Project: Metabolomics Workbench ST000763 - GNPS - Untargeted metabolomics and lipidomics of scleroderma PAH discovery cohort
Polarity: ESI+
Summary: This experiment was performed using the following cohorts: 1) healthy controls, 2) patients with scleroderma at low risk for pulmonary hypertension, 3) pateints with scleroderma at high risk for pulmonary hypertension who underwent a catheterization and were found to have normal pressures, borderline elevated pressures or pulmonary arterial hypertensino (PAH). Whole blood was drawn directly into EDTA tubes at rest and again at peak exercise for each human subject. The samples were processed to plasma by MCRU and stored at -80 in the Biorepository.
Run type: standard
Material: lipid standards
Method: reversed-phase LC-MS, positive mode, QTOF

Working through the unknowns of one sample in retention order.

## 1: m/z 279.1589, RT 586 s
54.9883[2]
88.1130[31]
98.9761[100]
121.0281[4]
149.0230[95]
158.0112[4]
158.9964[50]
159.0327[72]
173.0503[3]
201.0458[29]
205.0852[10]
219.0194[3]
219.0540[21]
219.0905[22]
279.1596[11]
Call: Reads as calcium adduct ion (CaC10H27N2O4+).

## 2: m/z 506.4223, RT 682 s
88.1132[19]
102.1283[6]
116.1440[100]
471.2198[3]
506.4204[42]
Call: Small ions: 116.1440 C7H18N+, 102.1283 C6H16N+, 88.1132 C5H14N+. Candidate ion formulas, none certain: C31H56NO4+ (83% of fragment height).

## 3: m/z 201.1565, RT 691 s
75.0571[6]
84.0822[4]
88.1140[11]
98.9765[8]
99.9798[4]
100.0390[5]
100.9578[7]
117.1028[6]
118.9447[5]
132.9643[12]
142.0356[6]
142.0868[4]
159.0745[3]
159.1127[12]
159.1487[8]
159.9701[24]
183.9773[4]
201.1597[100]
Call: Unassigned.

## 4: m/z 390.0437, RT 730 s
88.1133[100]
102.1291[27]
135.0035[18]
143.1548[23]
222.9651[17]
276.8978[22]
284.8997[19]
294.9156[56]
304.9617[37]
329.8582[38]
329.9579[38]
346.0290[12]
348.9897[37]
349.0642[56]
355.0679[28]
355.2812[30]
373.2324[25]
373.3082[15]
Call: Small ions: 143.1548 C8H19N2+, 88.1133 C5H14N+.

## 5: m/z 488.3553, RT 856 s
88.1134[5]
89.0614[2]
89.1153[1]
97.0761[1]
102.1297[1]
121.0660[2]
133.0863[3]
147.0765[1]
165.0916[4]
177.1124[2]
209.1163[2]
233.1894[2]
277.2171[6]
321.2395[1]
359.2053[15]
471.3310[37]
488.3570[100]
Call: [M+NH4]+ of C26H46O7; a weak lead is CC(C)(C)CC(C)(C)c1ccc(OCCOCCOCCOCCOCCOCCO)cc1 or something close to it. Class: Benzene and substituted derivatives.
Fragment ions: 121.0660 C8H9O+; 165.0916 C10H13O2+; 209.1163 C12H17O3+; 233.1894 C16H25O+; 359.2053 C18H31O7+; 471.3310 C26H47O7+ (NH3 lost); 488.3570 C26H50NO7+ precursor
Possible structures for C26H46O7 [M+NH4]+ (probability): CC(C)(C)CC(C)(C)c1ccc(OCCOCCOCCOCCOCCOCCO)cc1: 0.46; not listed: 0.54

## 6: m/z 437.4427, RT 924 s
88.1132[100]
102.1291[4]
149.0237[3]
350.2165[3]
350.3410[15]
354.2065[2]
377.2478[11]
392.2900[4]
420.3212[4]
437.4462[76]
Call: Small ions: 88.1132 C5H14N+. Candidate ion formulas, none certain: C28H57N2O+ (43% of fragment height).

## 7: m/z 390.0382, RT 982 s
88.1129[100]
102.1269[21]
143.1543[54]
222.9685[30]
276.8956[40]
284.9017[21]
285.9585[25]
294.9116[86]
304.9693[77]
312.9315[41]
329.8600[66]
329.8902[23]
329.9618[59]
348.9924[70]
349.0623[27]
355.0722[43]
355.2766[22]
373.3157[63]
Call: Small ions: 143.1543 C8H19N2+, 102.1269 C6H16N+, 88.1129 C5H14N+.
